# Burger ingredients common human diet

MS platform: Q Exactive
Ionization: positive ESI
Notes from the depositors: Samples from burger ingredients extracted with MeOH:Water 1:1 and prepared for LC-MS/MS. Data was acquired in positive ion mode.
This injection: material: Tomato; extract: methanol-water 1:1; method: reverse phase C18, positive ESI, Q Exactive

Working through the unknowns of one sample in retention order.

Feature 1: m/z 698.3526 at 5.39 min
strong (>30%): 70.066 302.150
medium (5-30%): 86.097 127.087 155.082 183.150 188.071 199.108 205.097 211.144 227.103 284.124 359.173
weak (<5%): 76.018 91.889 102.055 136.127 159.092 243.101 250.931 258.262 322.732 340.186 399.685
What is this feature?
Fragments with one fitting formula: 155.082 C7H11N2O2+, 127.087 C6H11N2O+, 86.097 C5H12N+, 70.066 C4H8N+. Commonly read as 70.066 (proline immonium), though other structures fit.

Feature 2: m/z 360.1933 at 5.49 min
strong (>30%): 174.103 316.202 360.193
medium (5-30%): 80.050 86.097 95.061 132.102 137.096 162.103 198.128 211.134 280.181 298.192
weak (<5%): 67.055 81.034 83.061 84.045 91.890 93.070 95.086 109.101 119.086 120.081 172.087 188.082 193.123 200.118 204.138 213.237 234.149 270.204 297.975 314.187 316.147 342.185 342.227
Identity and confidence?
Losses from the precursor: CO2 to 316.202. Formula candidates: C19H26N3O4+ (score 0.68, explains 94%). The first would be C19H25N3O4 as [M+H]+. Under C19H26N3O4+: assigned ions: 316.202 C18H26N3O2+, 314.187 C18H24N3O2+, 298.192 C18H24N3O+, 280.181 C18H22N3+, 234.149 C14H20NO2+, 211.134 C12H19O3+, 198.128 C14H16N+, 193.123 C12H17O2+, 174.103 C10H12N3+, 172.087 C10H10N3+, 162.103 C9H12N3+, 137.096 C9H13O+, 132.102 C6H14NO2+, 119.086 C9H11+, 95.061 C5H7N2+, 86.097 C5H12N+, 80.050 C5H6N+.

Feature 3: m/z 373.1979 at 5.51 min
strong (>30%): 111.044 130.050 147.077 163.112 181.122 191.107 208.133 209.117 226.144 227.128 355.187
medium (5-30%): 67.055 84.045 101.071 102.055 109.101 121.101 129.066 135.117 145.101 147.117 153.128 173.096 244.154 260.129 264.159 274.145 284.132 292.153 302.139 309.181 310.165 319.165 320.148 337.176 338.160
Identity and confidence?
C17H29N2O7+; most likely C17H28N2O7 as [M+H]+. No structure assigned. Likely class: Carboxylic acids and derivatives.
Annotated peaks: 67.055 C5H7+; 84.045 C4H6NO+; 101.071 C4H9N2O+; 102.055 C4H8NO2+; 109.101 C8H13+; 111.044 C6H7O2+; 121.101 C9H13+; 129.066 C5H9N2O2+; 130.050 C5H8NO3+; 135.117 C10H15+; 145.101 C11H13+; 147.077 C5H11N2O3+; 147.117 C11H15+; 153.128 C10H17O+; 163.112 C11H15O+; 173.096 C12H13O+; 181.122 C11H17O2+ (C6H12N2O5 lost); 191.107 C12H15O2+ (C5H14N2O5 lost); 208.133 C12H18NO2+ (C5H11NO5 lost); 209.117 C12H17O3+ (C5H12N2O4 lost); 226.144 C12H20NO3+ (C5H9NO4 lost); 227.128 C12H19O4+ (C5H10N2O3 lost); 244.154 C12H22NO4+ (C5H7NO3 lost); 260.129 C15H18NO3+ (C2H11NO4 lost); 264.159 C15H22NO3+ (C2H7NO4 lost); 274.145 C16H20NO3+ (CH9NO4 lost); 302.139 C17H20NO4+ (H9NO3 lost); 309.181 C16H25N2O4+ (CH2O2 + H2O lost); 310.165 C16H24NO5+ (CH5NO2 lost); 319.165 C17H23N2O4+ (3 H2O lost); 337.176 C17H25N2O5+ (2 H2O lost); 338.160 C17H24NO6+ (H2O + NH3 lost); 355.187 C17H27N2O6+ (H2O lost)
Chance of each structure for C17H28N2O7 [M+H]+: 0.07 NC(=O)CCC(NC(=O)CCC(=O)CCCCCCCC(=O)O)C(=O)O (in silico); 0.04 NC(=O)CCC(NC(=O)CCCCCCCC(=O)CCC(=O)O)C(=O)O (in silico); 0.89 not listed

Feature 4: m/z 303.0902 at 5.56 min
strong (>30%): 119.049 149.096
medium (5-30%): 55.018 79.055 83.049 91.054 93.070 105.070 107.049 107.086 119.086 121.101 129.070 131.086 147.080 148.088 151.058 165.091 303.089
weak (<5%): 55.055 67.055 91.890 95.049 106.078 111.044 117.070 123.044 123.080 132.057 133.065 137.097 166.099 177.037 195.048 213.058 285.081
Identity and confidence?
Formula candidates: C13H19O6S+ (score 0.89, explains 98%). The first would be C13H18O6S as [M+H]+. Under C13H19O6S+: peaks explained: 165.091 C10H13O2+, 151.058 C9H11S+, 149.096 C10H13O+, 147.080 C10H11O+, 131.086 C10H11+, 129.070 C10H9+, 121.101 C9H13+, 119.086 C9H11+, 119.049 C8H7O+, 117.070 C9H9+, 107.086 C8H11+, 107.049 C7H7O+, 105.070 C8H9+, 93.070 C7H9+, 91.054 C7H7+, 83.049 C5H7O+, 79.055 C6H7+, 55.018 C3H3O+.

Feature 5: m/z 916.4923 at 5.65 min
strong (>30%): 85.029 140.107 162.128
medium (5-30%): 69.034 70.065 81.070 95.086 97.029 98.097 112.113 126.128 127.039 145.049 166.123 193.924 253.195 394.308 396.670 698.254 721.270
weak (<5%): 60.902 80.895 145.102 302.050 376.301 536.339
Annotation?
C45H74NO18+; most likely C45H73NO18 as [M+H]+. No structure assigned. Likely class: Steroids and steroid derivatives.
Annotated peaks: 69.034 C4H5O+; 70.065 C4H8N+; 81.070 C6H9+; 85.029 C4H5O2+; 95.086 C7H11+; 97.029 C5H5O2+; 98.097 C6H12N+; 112.113 C7H14N+; 126.128 C8H16N+; 127.039 C6H7O3+; 140.107 C8H14NO+; 145.049 C6H9O4+; 145.102 C11H13+; 162.128 C11H16N+; 166.123 C10H16NO+; 253.195 C19H25+; 376.301 C27H38N+

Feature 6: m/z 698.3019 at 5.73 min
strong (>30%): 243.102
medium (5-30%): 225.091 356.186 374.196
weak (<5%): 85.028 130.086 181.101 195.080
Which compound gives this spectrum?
Losses from the precursor: C12H20O10 to 374.196. Formula candidates: C33H48NO15+ (score 0.75, explains 100%). The first would be C33H44O15 as [M+NH4]+. Under C33H48NO15+: assigned ions: 374.196 C21H28NO5+, 356.186 C21H26NO4+, 243.102 C15H15O3+, 225.091 C15H13O2+, 195.080 C14H11O+.

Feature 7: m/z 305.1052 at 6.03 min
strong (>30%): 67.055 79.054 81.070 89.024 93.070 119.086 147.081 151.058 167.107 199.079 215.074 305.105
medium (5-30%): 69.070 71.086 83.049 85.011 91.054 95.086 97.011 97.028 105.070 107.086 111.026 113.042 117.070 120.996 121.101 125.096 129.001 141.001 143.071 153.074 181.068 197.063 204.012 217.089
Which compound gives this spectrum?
Formula candidates: C13H21O6S+ (score 0.79, explains 96%). The first would be C13H20O6S as [M+H]+. Under C13H21O6S+: fragment formulas: 217.089 C10H17O3S+, 215.074 C10H15O3S+, 199.079 C10H15O2S+, 197.063 C10H13O2S+, 181.068 C10H13OS+, 167.107 C10H15O2+, 153.074 C9H13S+, 151.058 C9H11S+, 147.081 C10H11O+, 143.071 C7H11O3+, 141.001 C6H5O2S+, 129.001 C5H5O2S+, 125.096 C8H13O+, 121.101 C9H13+, 120.996 C3H5O3S+, 119.086 C9H11+, 117.070 C9H9+, 113.042 C6H9S+, 111.026 C6H7S+, 107.086 C8H11+, 105.070 C8H9+, 97.028 C5H5O2+, 97.011 C5H5S+, 95.086 C7H11+, 93.070 C7H9+, 91.054 C7H7+, 89.024 C3H5O3+, 85.011 C4H5S+, 83.049 C5H7O+, 81.070 C6H9+, 79.054 C6H7+, 71.086 C5H11+, 69.070 C5H9+, 67.055 C5H7+.

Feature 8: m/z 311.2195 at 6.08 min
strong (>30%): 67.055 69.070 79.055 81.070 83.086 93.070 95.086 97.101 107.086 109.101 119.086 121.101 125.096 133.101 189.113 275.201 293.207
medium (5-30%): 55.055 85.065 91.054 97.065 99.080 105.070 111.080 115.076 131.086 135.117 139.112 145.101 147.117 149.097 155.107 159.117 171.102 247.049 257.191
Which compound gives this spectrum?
Best ion formula, uncertain: C16H32NaO4+. This spectrum alone may not be enough to confirm it.
Annotated peaks: 55.055 C4H7+; 67.055 C5H7+; 69.070 C5H9+; 79.055 C6H7+; 81.070 C6H9+; 83.086 C6H11+; 85.065 C5H9O+; 91.054 C7H7+; 93.070 C7H9+; 95.086 C7H11+; 97.065 C6H9O+; 97.101 C7H13+; 99.080 C6H11O+; 105.070 C8H9+; 107.086 C8H11+; 109.101 C8H13+; 111.080 C7H11O+; 115.076 C6H11O2+ (C10H21NaO2 lost); 119.086 C9H11+ (C7H21NaO4 lost); 121.101 C9H13+ (C7H19NaO4 lost); 125.096 C8H13O+ (C8H19NaO3 lost); 131.086 C10H11+ (C6H21NaO4 lost); 133.101 C10H13+ (C6H19NaO4 lost); 135.117 C10H15+ (C6H17NaO4 lost); 139.112 C9H15O+ (C7H17NaO3 lost); 145.101 C11H13+ (C5H19NaO4 lost); 147.117 C11H15+ (C5H17NaO4 lost); 149.097 C10H13O+ (C6H19NaO3 lost); 155.107 C9H15O2+ (C7H17NaO2 lost); 159.117 C12H15+ (C4H17NaO4 lost); 171.102 C9H15O3+ (C7H17NaO lost); 189.113 C9H17O4+ (C7H15Na lost)
